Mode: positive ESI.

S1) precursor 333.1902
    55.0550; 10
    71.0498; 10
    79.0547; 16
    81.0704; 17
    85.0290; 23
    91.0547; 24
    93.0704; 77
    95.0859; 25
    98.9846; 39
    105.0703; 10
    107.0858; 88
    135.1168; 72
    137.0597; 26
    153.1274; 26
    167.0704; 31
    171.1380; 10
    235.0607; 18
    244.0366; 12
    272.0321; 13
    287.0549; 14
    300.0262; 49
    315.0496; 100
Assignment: Likely formula C16H28O7 ([M+H]+, ion C16H29O7+). Likely class: Prenol lipids. Confidence 0.91. Energy setting: 27.5.
Fragment ions: m/z 55.0550 C4H7+; m/z 71.0498 C4H7O+; m/z 79.0547 C6H7+; m/z 81.0704 C6H9+; m/z 85.0290 C4H5O2+; m/z 91.0547 C7H7+; m/z 93.0704 C7H9+; m/z 95.0859 C7H11+; m/z 105.0703 C8H9+; m/z 107.0858 C8H11+; m/z 135.1168 C10H15+; m/z 137.0597 C8H9O2+; m/z 153.1274 C10H17O+; m/z 167.0704 C9H11O3+; m/z 171.1380 C10H19O2+

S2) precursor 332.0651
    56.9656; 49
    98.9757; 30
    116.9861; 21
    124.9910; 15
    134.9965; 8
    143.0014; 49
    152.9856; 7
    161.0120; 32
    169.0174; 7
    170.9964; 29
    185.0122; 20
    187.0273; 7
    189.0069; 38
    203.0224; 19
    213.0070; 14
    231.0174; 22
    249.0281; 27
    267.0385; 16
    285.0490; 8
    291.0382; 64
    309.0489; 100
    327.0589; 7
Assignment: Likely calcium adduct ion: CaC11H18NO8+. Confidence 0.76. Energy setting: 27.5.

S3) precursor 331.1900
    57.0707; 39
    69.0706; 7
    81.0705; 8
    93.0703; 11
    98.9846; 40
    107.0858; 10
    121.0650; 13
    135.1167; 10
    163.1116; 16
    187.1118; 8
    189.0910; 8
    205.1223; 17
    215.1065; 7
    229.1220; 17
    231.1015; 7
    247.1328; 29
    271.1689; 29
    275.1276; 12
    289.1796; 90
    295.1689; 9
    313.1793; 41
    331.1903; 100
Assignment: Likely formula C20H26O4 ([M+H]+, ion C20H27O4+). Confidence 0.72. Energy setting: 27.5.
Fragment ions: m/z 57.0707 C4H9+; m/z 69.0706 C5H9+; m/z 81.0705 C6H9+; m/z 93.0703 C7H9+; m/z 107.0858 C8H11+; m/z 121.0650 C8H9O+; m/z 135.1167 C10H15+; m/z 163.1116 C11H15O+; m/z 187.1118 C13H15O+; m/z 189.0910 C12H13O2+; m/z 205.1223 C13H17O2+; m/z 215.1065 C14H15O2+; m/z 229.1220 C15H17O2+; m/z 231.1015 C14H15O3+; m/z 247.1328 C15H19O3+ loss of C5H8O; m/z 271.1689 C18H23O2+ loss of C2H4O2; m/z 275.1276 C16H19O4+ loss of C4H8; m/z 289.1796 C18H25O3+ loss of C2H2O; m/z 295.1689 C20H23O2+ loss of 2 H2O; m/z 313.1793 C20H25O3+ loss of H2O; m/z 331.1903 precursor

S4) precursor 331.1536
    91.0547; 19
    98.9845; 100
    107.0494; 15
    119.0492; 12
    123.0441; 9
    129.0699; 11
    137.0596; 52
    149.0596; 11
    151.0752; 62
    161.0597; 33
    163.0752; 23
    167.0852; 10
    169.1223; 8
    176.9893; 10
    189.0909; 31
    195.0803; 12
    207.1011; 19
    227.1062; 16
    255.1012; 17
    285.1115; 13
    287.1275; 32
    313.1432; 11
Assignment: Likely formula C19H22O5 ([M+H]+, ion C19H23O5+). Confidence 0.85. Energy setting: 27.5.
Fragment ions: m/z 91.0547 C7H7+; m/z 107.0494 C7H7O+; m/z 119.0492 C8H7O+; m/z 123.0441 C7H7O2+; m/z 129.0699 C10H9+; m/z 137.0596 C8H9O2+; m/z 149.0596 C9H9O2+; m/z 151.0752 C9H11O2+; m/z 161.0597 C10H9O2+; m/z 163.0752 C10H11O2+; m/z 167.0852 C13H11+; m/z 169.1223 C10H17O2+; m/z 189.0909 C12H13O2+; m/z 195.0803 C14H11O+; m/z 207.1011 C12H15O3+; m/z 227.1062 C15H15O2+; m/z 255.1012 C16H15O3+ loss of C3H8O2; m/z 285.1115 C17H17O4+ loss of C2H6O; m/z 287.1275 C17H19O4+ loss of C2H4O; m/z 313.1432 C19H21O4+ loss of H2O

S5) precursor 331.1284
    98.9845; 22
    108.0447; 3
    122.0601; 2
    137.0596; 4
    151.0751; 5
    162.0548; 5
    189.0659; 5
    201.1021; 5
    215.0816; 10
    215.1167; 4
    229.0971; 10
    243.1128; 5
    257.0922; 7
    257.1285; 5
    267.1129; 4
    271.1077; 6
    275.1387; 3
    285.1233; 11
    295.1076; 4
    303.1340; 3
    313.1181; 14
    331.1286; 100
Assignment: Ion formula probably C17H19N2O5+. Confidence 0.58. Energy setting: 27.5.
Fragment ions: m/z 108.0447 C6H6NO+; m/z 122.0601 C7H8NO+; m/z 137.0596 C8H9O2+; m/z 151.0751 C9H11O2+; m/z 162.0548 C9H8NO2+; m/z 189.0659 C10H9N2O2+; m/z 201.1021 C12H13N2O+; m/z 215.0816 C12H11N2O2+; m/z 229.0971 C13H13N2O2+; m/z 243.1128 C14H15N2O2+ loss of C3H4O3; m/z 257.0922 C14H13N2O3+ loss of C3H6O2; m/z 257.1285 C15H17N2O2+ loss of C2H2O3; m/z 267.1129 C16H15N2O2+ loss of CH2O2 + H2O; m/z 271.1077 C15H15N2O3+ loss of C2H4O2; m/z 275.1387 C15H19N2O3+ loss of C2O2; m/z 285.1233 C16H17N2O3+ loss of CH2O2; m/z 295.1076 C17H15N2O3+ loss of 2 H2O; m/z 303.1340 C16H19N2O4+ loss of CO; m/z 313.1181 C17H17N2O4+ loss of H2O; m/z 331.1286 precursor

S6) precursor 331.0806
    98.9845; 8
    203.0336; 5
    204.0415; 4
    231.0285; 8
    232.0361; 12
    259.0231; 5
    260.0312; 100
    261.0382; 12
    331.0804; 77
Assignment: Ion formula probably C17H15O7+. Confidence 0.83. Energy setting: 27.5.
Fragment ions: m/z 203.0336 C11H7O4+; m/z 231.0285 C12H7O5+; m/z 232.0361 C12H8O5+•; m/z 259.0231 C13H7O6+ loss of C4H8O; m/z 260.0312 C13H8O6+•; m/z 331.0804 precursor

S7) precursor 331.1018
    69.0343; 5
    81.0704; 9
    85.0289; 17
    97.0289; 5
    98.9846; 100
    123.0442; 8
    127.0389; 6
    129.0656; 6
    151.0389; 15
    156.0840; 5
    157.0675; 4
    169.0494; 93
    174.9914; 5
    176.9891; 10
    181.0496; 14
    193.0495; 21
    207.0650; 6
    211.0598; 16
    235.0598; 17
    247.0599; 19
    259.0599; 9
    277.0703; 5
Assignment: Composition C14H19O9+; not identified further. Likely class: Organooxygen compounds. Confidence 1.00. Energy setting: 27.5.
Fragment ions: m/z 69.0343 C4H5O+; m/z 81.0704 C6H9+; m/z 85.0289 C4H5O2+; m/z 97.0289 C5H5O2+; m/z 123.0442 C7H7O2+; m/z 127.0389 C6H7O3+; m/z 151.0389 C8H7O3+; m/z 169.0494 C8H9O4+; m/z 181.0496 C9H9O4+; m/z 193.0495 C10H9O4+; m/z 207.0650 C11H11O4+; m/z 211.0598 C10H11O5+; m/z 235.0598 C12H11O5+ loss of C2H8O4; m/z 247.0599 C13H11O5+ loss of CH8O4; m/z 259.0599 C14H11O5+ loss of H8O4; m/z 277.0703 C14H13O6+ loss of 3 H2O

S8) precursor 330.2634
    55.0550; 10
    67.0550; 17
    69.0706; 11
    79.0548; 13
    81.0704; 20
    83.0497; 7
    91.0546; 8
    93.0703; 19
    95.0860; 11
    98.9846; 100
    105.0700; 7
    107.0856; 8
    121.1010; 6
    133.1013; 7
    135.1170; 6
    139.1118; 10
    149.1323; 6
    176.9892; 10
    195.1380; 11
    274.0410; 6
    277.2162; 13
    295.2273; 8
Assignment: Ion formula probably C18H36NO4+. This spectrum alone may not be enough to confirm it. Confidence 0.62. Energy setting: 27.5.
Fragment ions: m/z 55.0550 C4H7+; m/z 67.0550 C5H7+; m/z 69.0706 C5H9+; m/z 79.0548 C6H7+; m/z 81.0704 C6H9+; m/z 83.0497 C5H7O+; m/z 91.0546 C7H7+; m/z 93.0703 C7H9+; m/z 95.0860 C7H11+; m/z 105.0700 C8H9+; m/z 107.0856 C8H11+; m/z 121.1010 C9H13+; m/z 133.1013 C10H13+; m/z 135.1170 C10H15+; m/z 139.1118 C9H15O+; m/z 149.1323 C11H17+; m/z 277.2162 C18H29O2+ loss of 2 H2O + NH3; m/z 295.2273 C18H31O3+ loss of H2O + NH3

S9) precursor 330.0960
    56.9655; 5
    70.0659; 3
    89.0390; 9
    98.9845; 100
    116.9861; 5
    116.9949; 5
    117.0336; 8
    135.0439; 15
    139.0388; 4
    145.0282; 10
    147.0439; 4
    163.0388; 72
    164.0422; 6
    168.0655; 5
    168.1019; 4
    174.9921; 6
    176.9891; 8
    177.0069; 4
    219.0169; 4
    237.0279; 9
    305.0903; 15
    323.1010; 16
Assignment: Ion formula probably C17H16NO6+. Much of the strong signal is not assigned to this ion. Energy setting: 27.5.

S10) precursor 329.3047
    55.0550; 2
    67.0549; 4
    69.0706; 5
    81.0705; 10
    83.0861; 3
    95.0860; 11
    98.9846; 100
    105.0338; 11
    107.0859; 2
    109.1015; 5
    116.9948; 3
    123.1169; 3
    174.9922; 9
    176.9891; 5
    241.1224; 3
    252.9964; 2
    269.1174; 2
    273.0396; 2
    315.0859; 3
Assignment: Likely formula C20H40O3 ([M+H]+, ion C20H41O3+). Much of the strong signal is not assigned to this ion. Energy setting: 27.5.

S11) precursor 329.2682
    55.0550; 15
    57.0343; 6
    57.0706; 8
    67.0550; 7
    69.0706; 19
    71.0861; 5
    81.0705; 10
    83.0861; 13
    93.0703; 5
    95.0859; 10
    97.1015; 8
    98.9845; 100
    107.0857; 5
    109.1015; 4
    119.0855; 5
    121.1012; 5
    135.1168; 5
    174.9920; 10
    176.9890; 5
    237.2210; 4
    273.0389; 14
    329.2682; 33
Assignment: Low-mass fragments fit 121.1012 C9H13+, 97.1015 C7H13+, 95.0859 C7H11+, 83.0861 C6H11+, 81.0705 C6H9+, 69.0706 C5H9+, 67.0550 C5H7+. Formula: undetermined. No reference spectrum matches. Energy setting: 27.5.

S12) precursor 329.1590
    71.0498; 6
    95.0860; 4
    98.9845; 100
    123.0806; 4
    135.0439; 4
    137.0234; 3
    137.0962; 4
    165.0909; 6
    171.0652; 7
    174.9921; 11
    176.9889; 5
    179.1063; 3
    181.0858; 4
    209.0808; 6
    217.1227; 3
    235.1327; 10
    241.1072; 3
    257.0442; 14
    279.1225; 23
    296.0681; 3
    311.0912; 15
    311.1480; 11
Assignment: Ion formula probably C16H25O7+. This spectrum alone may not be enough to confirm it. Much of the strong signal is not assigned to this ion. Energy setting: 27.5.

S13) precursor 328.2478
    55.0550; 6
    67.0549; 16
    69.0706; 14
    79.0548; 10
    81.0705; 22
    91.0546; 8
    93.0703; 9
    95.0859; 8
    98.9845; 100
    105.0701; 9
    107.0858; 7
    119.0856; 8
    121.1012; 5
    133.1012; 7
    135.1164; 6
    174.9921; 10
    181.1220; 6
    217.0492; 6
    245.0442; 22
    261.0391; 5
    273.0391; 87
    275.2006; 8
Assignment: Likely formula C18H30O4 ([M+NH4]+, ion C18H34NO4+). Much of the strong signal is not assigned to this ion. Energy setting: 27.5.

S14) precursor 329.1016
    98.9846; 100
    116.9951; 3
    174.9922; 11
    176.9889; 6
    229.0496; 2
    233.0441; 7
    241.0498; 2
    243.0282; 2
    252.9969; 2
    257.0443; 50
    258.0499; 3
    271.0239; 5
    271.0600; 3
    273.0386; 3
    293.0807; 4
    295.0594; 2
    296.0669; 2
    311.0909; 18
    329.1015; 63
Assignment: Likely formula C18H16O6 ([M+H]+, ion C18H17O6+). Energy setting: 27.5.

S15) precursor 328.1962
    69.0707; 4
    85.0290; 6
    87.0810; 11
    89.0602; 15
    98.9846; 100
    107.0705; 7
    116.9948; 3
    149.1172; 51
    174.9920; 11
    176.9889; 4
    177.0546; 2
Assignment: Low-mass fragments fit 149.1172 C7H17O3+, 107.0705 C4H11O3+, 89.0602 C4H9O2+, 87.0810 C5H11O+, 85.0290 C4H5O2+. Formula: undetermined. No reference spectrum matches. Energy setting: 27.5.

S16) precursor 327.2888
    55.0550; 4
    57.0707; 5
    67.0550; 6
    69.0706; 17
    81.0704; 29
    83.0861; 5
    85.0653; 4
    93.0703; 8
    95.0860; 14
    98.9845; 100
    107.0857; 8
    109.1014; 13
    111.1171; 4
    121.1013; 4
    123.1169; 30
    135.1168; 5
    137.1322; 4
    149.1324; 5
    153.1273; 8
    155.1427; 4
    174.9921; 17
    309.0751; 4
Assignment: Likely formula C20H38O3 ([M+H]+, ion C20H39O3+). Energy setting: 27.5.

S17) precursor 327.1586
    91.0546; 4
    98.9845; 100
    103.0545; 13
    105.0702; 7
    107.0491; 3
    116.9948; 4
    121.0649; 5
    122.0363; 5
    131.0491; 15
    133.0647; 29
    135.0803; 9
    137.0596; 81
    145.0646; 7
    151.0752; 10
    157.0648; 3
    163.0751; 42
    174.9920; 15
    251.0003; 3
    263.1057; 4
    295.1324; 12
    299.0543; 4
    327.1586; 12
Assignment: Composition C20H23O4+; not identified further. Confidence 1.00. Energy setting: 27.5.
Ranked candidates: Secoisolariciresinol, COc1cc(CC(CO)C(CO)Cc2ccc(O)c(OC)c2)ccc1O as [M+H-2H2O]+ (30%); CC=Cc1cc(OC)c2c(c1)C(C)C(c1ccc(O)c(OC)c1)O2 as [M+H]+ (5%); not listed (65%)
Fragment ions: m/z 103.0545 C8H7+; m/z 105.0702 C8H9+; m/z 121.0649 C8H9O+; m/z 131.0491 C9H7O+; m/z 133.0647 C9H9O+; m/z 135.0803 C9H11O+; m/z 137.0596 C8H9O2+; m/z 145.0646 C10H9O+; m/z 151.0752 C9H11O2+; m/z 163.0751 C10H11O2+; m/z 295.1324 C19H19O3+ loss of CH4O; m/z 327.1586 precursor

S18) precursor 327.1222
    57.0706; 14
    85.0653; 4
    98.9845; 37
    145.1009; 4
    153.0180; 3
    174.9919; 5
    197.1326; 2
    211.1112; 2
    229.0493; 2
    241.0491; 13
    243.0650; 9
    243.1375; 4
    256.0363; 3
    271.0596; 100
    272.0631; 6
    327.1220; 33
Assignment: Likely formula C19H18O5 ([M+H]+, ion C19H19O5+). Likely class: Benzopyrans. Confidence 0.86. Energy setting: 27.5.
Fragment ions: m/z 57.0706 C4H9+; m/z 145.1009 C11H13+; m/z 241.0491 C14H9O4+ loss of C5H10O; m/z 243.0650 C14H11O4+ loss of C5H8O; m/z 243.1375 C16H19O2+ loss of C3O3; m/z 271.0596 C15H11O5+ loss of C4H8; m/z 327.1220 precursor

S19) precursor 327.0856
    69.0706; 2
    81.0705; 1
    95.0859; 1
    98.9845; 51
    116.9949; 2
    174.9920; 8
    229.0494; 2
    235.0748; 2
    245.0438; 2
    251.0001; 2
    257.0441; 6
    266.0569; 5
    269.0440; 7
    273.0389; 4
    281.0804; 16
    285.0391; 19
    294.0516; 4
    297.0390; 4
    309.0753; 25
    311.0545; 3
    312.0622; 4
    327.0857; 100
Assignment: Composition C18H15O6+; not identified further. Likely class: Benzopyrans. Confidence 1.00. Energy setting: 27.5.
Fragment ions: m/z 257.0441 C14H9O5+ loss of C4H6O; m/z 269.0440 C15H9O5+ loss of C3H6O; m/z 273.0389 C14H9O6+ loss of C4H6; m/z 281.0804 C17H13O4+ loss of CH2O2; m/z 285.0391 C15H9O6+ loss of C3H6; m/z 297.0390 C16H9O6+ loss of C2H6; m/z 309.0753 C18H13O5+ loss of H2O; m/z 311.0545 C17H11O6+ loss of CH4; m/z 327.0857 precursor

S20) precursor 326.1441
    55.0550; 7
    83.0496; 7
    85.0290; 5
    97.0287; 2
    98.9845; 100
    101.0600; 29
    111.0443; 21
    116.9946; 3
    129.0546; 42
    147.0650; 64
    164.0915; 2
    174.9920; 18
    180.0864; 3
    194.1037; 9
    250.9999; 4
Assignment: Likely formula C12H20O9 ([M+NH4]+, ion C12H24NO9+). Confidence 0.94. Energy setting: 27.5.
Fragment ions: m/z 55.0550 C4H7+; m/z 83.0496 C5H7O+; m/z 85.0290 C4H5O2+; m/z 101.0600 C5H9O2+; m/z 111.0443 C6H7O2+; m/z 129.0546 C6H9O3+; m/z 147.0650 C6H11O4+

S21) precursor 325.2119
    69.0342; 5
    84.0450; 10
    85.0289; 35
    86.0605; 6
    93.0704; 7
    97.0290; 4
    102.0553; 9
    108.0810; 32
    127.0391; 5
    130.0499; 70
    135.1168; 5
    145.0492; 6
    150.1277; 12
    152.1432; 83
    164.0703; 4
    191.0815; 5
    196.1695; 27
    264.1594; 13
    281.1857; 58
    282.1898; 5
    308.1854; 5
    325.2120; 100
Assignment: Precursor loses C5H7NO3 to 196.1695. Low-mass fragments fit 152.1432 C10H18N+, 150.1277 C10H16N+, 135.1168 C10H15+, 130.0499 C5H8NO3+, 127.0391 C6H7O3+, 108.0810 C7H10N+, 102.0553 C4H8NO2+, 97.0290 C5H5O2+, 93.0704 C7H9+, 86.0605 C4H8NO+, 85.0289 C4H5O2+, 84.0450 C4H6NO+, 69.0342 C4H5O+. Formula: undetermined. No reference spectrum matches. Energy setting: 27.5.

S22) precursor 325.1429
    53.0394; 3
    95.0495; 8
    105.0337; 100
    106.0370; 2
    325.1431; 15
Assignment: Likely formula C20H20O4 ([M+H]+, ion C20H21O4+). Confidence 0.71. Energy setting: 27.5.
Fragment ions: m/z 95.0495 C6H7O+; m/z 105.0337 C7H5O+; m/z 325.1431 precursor

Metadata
Source given for the study: Hypericum longistylum
MS platform: Q Exactive
Dataset: Reference metabolome of Hypericum longistylum, several tissues, redundant spectra removed
